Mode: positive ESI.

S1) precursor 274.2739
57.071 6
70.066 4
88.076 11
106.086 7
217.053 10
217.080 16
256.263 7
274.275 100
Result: Composition C16H36NO2+; not identified further. (p = 0.99). Retention 481 s.
Assigned peaks: 274.275 = C16H36NO2+ precursor; 256.263 = C16H34NO+ loss of H2O; 57.071 = C4H9+

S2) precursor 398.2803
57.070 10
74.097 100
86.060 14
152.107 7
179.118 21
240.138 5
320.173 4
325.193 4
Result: Tentative composition C24H36N3O2+. (p = 0.71). Retention 485 s.
Assigned peaks: 240.138 = C16H18NO+; 179.118 = C10H15N2O+; 152.107 = C9H14NO+; 86.060 = C4H8NO+; 74.097 = C4H12N+; 57.070 = C4H9+

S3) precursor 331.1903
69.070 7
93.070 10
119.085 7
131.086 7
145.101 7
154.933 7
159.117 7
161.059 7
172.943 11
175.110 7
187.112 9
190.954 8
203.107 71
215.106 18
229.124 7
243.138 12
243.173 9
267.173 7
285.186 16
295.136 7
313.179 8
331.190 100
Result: Likely formula C20H26O4 ([M+H]+, ion C20H27O4+). (p = 0.83). Retention 488 s.
Assigned peaks: 331.190 = C20H27O4+ precursor; 313.179 = C20H25O3+ loss of H2O; 285.186 = C19H25O2+ loss of CH2O2; 243.138 = C16H19O2+ loss of C4H8O2; 203.107 = C13H15O2+; 187.112 = C13H15O+; 159.117 = C12H15+; 145.101 = C11H13+; 131.086 = C10H11+; 119.085 = C9H11+; 93.070 = C7H9+; 69.070 = C5H9+

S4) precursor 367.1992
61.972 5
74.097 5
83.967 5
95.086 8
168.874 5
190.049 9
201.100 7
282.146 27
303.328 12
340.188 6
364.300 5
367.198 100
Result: Mass differences fit HCN to 340.188. Fragments with one fitting formula: 95.086 C7H11+. Retention 488 s.

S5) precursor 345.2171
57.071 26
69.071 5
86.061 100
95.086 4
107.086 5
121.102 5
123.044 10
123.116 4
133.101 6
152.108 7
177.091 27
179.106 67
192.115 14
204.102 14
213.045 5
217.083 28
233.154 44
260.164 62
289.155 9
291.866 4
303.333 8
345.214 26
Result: Tentative composition C20H29N2O3+. (p = 0.57). Retention 488 s.
Assigned peaks: 345.214 = C20H29N2O3+ precursor; 289.155 = C16H21N2O3+ loss of C4H8; 260.164 = C16H22NO2+ loss of C4H7NO; 233.154 = C15H21O2+; 204.102 = C12H14NO2+; 192.115 = C12H16O2+•; 177.091 = C11H13O2+; 152.108 = C9H14NO+; 133.101 = C10H13+; 123.116 = C9H15+; 123.044 = C7H7O2+; 121.102 = C9H13+; 107.086 = C8H11+; 86.061 = C4H8NO+; 69.071 = C5H9+; 57.071 = C4H9+

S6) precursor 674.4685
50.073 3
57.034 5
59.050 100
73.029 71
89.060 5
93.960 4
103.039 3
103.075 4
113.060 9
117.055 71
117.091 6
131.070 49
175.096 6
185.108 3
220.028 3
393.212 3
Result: Likely formula C32H64O13 ([M+NH4]+, ion C32H68NO13+). (p = 0.75). Retention 489 s.
Assigned peaks: 175.096 = C8H15O4+; 131.070 = C6H11O3+; 117.091 = C6H13O2+; 117.055 = C5H9O3+; 113.060 = C6H9O2+; 89.060 = C4H9O2+; 73.029 = C3H5O2+; 59.050 = C3H7O+; 57.034 = C3H5O+

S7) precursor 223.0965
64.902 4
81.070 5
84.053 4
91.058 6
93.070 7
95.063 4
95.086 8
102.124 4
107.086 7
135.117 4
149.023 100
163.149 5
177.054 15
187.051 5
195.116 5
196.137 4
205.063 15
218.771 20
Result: Likely Diethyl phthalate, CCOC(=O)c1ccccc1C(=O)OCC (C12H14O4, [M+H]+). This scan alone may not settle the call. (p = 0.73). Retention 492 s.
Possible structures for C12H14O4 [M+H]+ (probability): Diethyl phthalate, CCOC(=O)c1ccccc1C(=O)OCC, p=0.73; Monobutyl phthalate, CCCCOC(=O)c1ccccc1C(=O)O, p=0.03; other, p=0.24
Assigned peaks: 177.054 = C10H9O3+ loss of C2H6O; 149.023 = C8H5O3+ loss of C4H10O; 135.117 = C10H15+ loss of C2O4; 107.086 = C8H11+; 95.086 = C7H11+; 93.070 = C7H9+; 81.070 = C6H9+

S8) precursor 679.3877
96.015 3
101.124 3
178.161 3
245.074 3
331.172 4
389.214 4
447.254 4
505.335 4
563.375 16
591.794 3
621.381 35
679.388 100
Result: Tentative composition C31H60NaO14+. Another ion of the same compound would help confirm this. Retention 492 s.

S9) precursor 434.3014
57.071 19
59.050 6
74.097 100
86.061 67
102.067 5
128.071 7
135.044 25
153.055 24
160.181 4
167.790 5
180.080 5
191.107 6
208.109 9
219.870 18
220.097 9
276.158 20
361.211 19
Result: Fragments with one fitting formula: 153.055 C8H9O3+, 128.071 C6H10NO2+, 86.061 C4H8NO+. Retention 493 s.

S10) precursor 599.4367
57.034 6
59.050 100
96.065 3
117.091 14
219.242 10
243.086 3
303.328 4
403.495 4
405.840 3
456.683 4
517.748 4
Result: Likely PPG (10), CC(O)COC(C)COC(C)COC(C)COC(C)COC(C)COC(C)COC(C)COC(C)COC(C)CO or a close isomer (C30H62O11, [M+H]+). Likely class: Organooxygen compounds. (p = 0.82). Retention 497 s.
Possible structures for C30H62O11 [M+H]+ (probability): PPG (10), CC(O)COC(C)COC(C)COC(C)COC(C)COC(C)COC(C)COC(C)COC(C)COC(C)CO, p=0.44; CC(O)COC(C)COC(C)COC(C)COC(C)COCC(C)OCC(C)OCC(C)OCC(C)OCC(C)O, p=0.11; other, p=0.45
Assigned peaks: 117.091 = C6H13O2+; 59.050 = C3H7O+; 57.034 = C3H5O+

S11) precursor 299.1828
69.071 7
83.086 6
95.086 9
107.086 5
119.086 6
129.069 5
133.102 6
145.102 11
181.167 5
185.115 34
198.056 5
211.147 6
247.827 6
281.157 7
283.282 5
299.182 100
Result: Fragments with one fitting formula: 145.102 C11H13+, 119.086 C9H11+. Retention 505 s.

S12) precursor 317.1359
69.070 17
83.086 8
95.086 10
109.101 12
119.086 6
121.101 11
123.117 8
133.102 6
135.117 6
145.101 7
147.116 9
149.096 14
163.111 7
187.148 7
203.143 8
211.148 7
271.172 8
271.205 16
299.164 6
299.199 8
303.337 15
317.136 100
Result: Tentative composition C16H22NaO5+. The call may need more than this one scan. (p = 0.74). Retention 517 s.
Assigned peaks: 317.136 = C16H22NaO5+ precursor; 203.143 = C14H19O+; 187.148 = C14H19+; 163.111 = C11H15O+; 149.096 = C10H13O+; 147.116 = C11H15+; 145.101 = C11H13+; 135.117 = C10H15+; 133.102 = C10H13+; 123.117 = C9H15+; 121.101 = C9H13+; 119.086 = C9H11+; 109.101 = C8H13+; 95.086 = C7H11+; 83.086 = C6H11+; 69.070 = C5H9+

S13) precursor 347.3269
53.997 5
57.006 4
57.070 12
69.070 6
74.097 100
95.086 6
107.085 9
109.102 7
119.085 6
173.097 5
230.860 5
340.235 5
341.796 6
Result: Tentative composition C19H43N2O3+. (p = 0.85). Retention 523 s.
Assigned peaks: 119.085 = C9H11+; 109.102 = C8H13+; 107.085 = C8H11+; 95.086 = C7H11+; 74.097 = C4H12N+; 69.070 = C5H9+; 57.070 = C4H9+; 53.997 = C2NO+

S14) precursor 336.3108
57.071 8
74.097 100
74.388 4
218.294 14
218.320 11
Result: Tentative composition C18H42NO4+. (p = 0.57). Retention 528 s.
Assigned peaks: 74.097 = C4H12N+; 57.071 = C4H9+

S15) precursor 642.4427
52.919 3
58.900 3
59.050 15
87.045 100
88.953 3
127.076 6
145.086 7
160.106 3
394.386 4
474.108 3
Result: Fragments with one fitting formula: 145.086 C7H13O3+, 127.076 C7H11O2+, 87.045 C4H7O2+. Retention 529 s.

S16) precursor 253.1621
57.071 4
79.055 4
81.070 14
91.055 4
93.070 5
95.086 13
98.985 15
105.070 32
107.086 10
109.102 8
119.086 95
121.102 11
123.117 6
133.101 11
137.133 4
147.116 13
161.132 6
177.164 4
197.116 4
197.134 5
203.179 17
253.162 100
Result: Tentative composition C15H25OS+. (p = 0.85). Retention 536 s.
Assigned peaks: 253.162 = C15H25OS+ precursor; 203.179 = C15H23+ loss of H2OS; 161.132 = C12H17+ loss of C3H8OS; 147.116 = C11H15+; 137.133 = C10H17+; 133.101 = C10H13+; 123.117 = C9H15+; 121.102 = C9H13+; 119.086 = C9H11+; 109.102 = C8H13+; 107.086 = C8H11+; 105.070 = C8H9+; 95.086 = C7H11+; 93.070 = C7H9+; 91.055 = C7H7+; 81.070 = C6H9+; 79.055 = C6H7+; 57.071 = C4H9+

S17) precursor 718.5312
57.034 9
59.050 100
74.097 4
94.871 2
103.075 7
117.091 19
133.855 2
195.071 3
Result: Likely formula C35H72O13 ([M+NH4]+, ion C35H76NO13+). (p = 0.77). Retention 537 s.
Possible structures for C35H72O13 [M+NH4]+ (probability): CC(O)COC(C)COC(C)COC(C)COC(C)COC(C)COC(C)COC(C)COC(C)COC(C)COC(C)COCCO (in silico), p=0.11; CC(CO)OCC(C)OCC(C)OCC(C)OCC(C)OCC(C)OCC(C)OCC(C)OCC(C)OCC(C)OCC(C)OCCO (in silico), p=0.09; other, p=0.80
Assigned peaks: 117.091 = C6H13O2+; 103.075 = C5H11O2+; 59.050 = C3H7O+; 57.034 = C3H5O+

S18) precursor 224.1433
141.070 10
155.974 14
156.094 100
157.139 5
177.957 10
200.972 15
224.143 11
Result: Tentative composition C16H18N+. (p = 0.82). Retention 537 s.
Assigned peaks: 224.143 = C16H18N+ precursor; 156.094 = C12H12+•; 141.070 = C11H9+ loss of C5H9N

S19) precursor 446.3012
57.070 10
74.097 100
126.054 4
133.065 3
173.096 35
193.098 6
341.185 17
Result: Ranked ion formulas (unconfirmed): C25H40N3O4+ (score 0.72, explains 69%). Top candidate: [M+H]+ of C25H39N3O4. If C25H40N3O4+: fragment formulas: 193.098 C10H13N2O2+, 173.096 C12H13O+, 74.097 C4H12N+, 57.070 C4H9+. Retention 544 s.

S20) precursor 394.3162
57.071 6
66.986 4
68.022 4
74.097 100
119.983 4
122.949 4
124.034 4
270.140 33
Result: Tentative composition C20H44NO6+. (p = 0.53). Retention 546 s.
Assigned peaks: 74.097 = C4H12N+; 57.071 = C4H9+

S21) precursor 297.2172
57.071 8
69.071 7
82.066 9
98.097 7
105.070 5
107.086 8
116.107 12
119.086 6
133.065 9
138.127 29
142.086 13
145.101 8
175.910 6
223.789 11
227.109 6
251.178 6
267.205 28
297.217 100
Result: Composition C16H29N2O3+; not identified further. This scan alone may not settle the call. (p = 0.92). Retention 547 s.
Assigned peaks: 297.217 = C16H29N2O3+ precursor; 145.101 = C11H13+; 142.086 = C7H12NO2+; 138.127 = C9H16N+; 133.065 = C9H9O+; 119.086 = C9H11+; 116.107 = C6H14NO+; 107.086 = C8H11+; 105.070 = C8H9+; 98.097 = C6H12N+; 82.066 = C5H8N+; 69.071 = C5H9+; 57.071 = C4H9+

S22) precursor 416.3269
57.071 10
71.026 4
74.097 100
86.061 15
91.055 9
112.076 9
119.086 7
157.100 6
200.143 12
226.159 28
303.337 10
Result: Fragments with one fitting formula: 119.086 C9H11+, 112.076 C6H10NO+, 91.055 C7H7+. Retention 551 s.

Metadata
Source given for the study: environmental samples
Mass spectrometer: Q Exactive HF
Preparation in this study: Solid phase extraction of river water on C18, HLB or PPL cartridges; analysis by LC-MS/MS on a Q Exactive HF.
Sample: material: river water dissolved organic matter; extract: HLB solid phase extraction
Project: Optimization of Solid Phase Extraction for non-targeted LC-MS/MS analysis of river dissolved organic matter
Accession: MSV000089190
